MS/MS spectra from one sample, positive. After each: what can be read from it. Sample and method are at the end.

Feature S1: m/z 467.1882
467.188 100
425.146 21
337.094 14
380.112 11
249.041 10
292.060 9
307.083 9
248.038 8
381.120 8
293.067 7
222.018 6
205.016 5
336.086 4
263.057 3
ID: Composition C21H32NaO10+; not identified further. A better scan would help confirm this. RT 2.1 min.

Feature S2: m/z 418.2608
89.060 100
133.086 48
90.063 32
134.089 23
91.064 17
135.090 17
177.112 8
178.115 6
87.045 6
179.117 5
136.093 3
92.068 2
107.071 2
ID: By mass alone: 89.060 C4H9O2+, 87.045 C4H7O2+. RT 2.1 min.

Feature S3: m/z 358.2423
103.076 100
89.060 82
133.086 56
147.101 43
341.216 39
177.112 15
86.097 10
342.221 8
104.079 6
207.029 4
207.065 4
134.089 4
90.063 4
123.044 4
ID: Likely COCCOCCOCCOCCOCCOCCOCCO (C15H32O8, [M+NH4]+). Class: Organooxygen compounds. RT 2.2 min.
Peaks: m/z 89.060 C4H9O2+; m/z 103.076 C5H11O2+ (*CCOCCOC); m/z 123.044 C7H7O2+; m/z 147.101 C7H15O3+ (*CCOCCOCCOC); m/z 341.216 C15H33O8+ (NH3 lost)
Possible structures for C15H32O8 [M+NH4]+ (probability): COCCOCCOCCOCCOCCOCCOCCO, p=0.76; none of these, p=0.24

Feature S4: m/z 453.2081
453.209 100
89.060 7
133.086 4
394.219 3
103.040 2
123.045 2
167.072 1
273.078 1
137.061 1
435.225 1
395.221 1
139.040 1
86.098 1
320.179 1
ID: By mass alone: 139.040 C7H7O3+, 89.060 C4H9O2+. RT 2.2 min.

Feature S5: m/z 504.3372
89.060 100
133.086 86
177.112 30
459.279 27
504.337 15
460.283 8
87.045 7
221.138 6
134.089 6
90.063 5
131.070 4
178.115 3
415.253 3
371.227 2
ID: [M+NH4]+ of C22H46O11; best candidate, uncertain: CCOCCOCCOCCOCCOCCOCCOCCOCCOCCOCCO. RT 2.2 min.
Peaks: m/z 87.045 C4H7O2+; m/z 89.060 C4H9O2+; m/z 131.070 C6H11O3+; m/z 221.138 C10H21O5+; m/z 459.279 C20H43O11+ (C2H7N lost); m/z 504.337 C22H50NO11+ precursor
Possible structures for C22H46O11 [M+NH4]+ (probability): CCOCCOCCOCCOCCOCCOCCOCCOCCOCCOCCO, p=0.64; OCCOCCOCCOCCOCCCCOCCOCCOCCOCCOCCO, p=0.03; none of these, p=0.33

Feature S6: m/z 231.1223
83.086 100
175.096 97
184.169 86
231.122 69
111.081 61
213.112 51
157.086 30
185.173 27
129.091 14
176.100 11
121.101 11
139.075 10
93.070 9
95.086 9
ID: C11H19O5+; most likely C11H18O5 as [M+H]+. No structure assigned. RT 2.3 min.
Peaks: m/z 83.086 C6H11+ (C5H8O5 lost); m/z 93.070 C7H9+ (C4H10O5 lost); m/z 95.086 C7H11+ (C4H8O5 lost); m/z 111.081 C7H11O+ (C4H8O4 lost); m/z 121.101 C9H13+ (C2H6O5 lost); m/z 129.091 C7H13O2+ (C4H6O3 lost); m/z 139.075 C8H11O2+ (C3H8O3 lost); m/z 157.086 C8H13O3+ (C3H6O2 lost); m/z 175.096 C8H15O4+ (C3H4O lost); m/z 213.112 C11H17O4+ (H2O lost); m/z 231.122 C11H19O5+ precursor
Possible structures for C11H18O5 [M+H]+ (probability): 8-(oxiran-2-ylmethoxy)-8-oxooctanoic acid, O=C(O)CCCCCCC(=O)OCC1CO1, p=0.23; none of these, p=0.77

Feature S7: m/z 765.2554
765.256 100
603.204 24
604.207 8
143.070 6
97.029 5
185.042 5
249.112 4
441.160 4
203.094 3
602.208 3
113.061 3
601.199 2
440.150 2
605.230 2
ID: [M+Na]+ of C34H46O18; probably Eleutheroside E, COc1cc(C2OCC3C(c4cc(OC)c(OC5OC(CO)C(O)C(O)C5O)c(OC)c4)OCC23)cc(OC)c1OC1OC(CO)C(O)C(O)C1O or a near isomer. RT 2.3 min.
Peaks: m/z 97.029 C5H5O2+; m/z 143.070 C7H11O3+; m/z 185.042 C6H10NaO5+; m/z 249.112 C14H17O4+; m/z 602.208 C23H38O18+•; m/z 603.204 C28H36NaO13+ (C6H10O5 lost); m/z 605.230 C23H41O18+ (C11H5Na lost); m/z 765.256 C34H46NaO18+ precursor
Possible structures for C34H46O18 [M+Na]+ (probability): Eleutheroside E, COc1cc(C2OCC3C(c4cc(OC)c(OC5OC(CO)C(O)C(O)C5O)c(OC)c4)OCC23)cc(OC)c1OC1OC(CO)C(O)C(O)C1O, p=0.75; none of these, p=0.25

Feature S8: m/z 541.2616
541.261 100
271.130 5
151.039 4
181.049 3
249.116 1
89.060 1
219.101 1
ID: Likely undecaethylene glycol, OCCOCCOCCOCCOCCOCCOCCOCCOCCOCCOCCO (C22H46O12, [M+K]+). This ion alone may not settle the call. RT 2.3 min.
Peaks: m/z 89.060 C4H9O2+ (*CCOCCO); m/z 151.039 C8H7O3+; m/z 181.049 C9H9O4+; m/z 219.101 C13H15O3+; m/z 271.130 C12H24KO4+; m/z 541.261 C22H46KO12+ precursor

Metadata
Listed for the study as a whole: Homo sapiens, environmental samples
Instrument: Orbitrap (Q-Exactive)
Study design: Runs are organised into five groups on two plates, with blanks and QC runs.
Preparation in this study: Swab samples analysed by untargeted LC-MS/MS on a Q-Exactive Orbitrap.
Sample metadata: material: swab
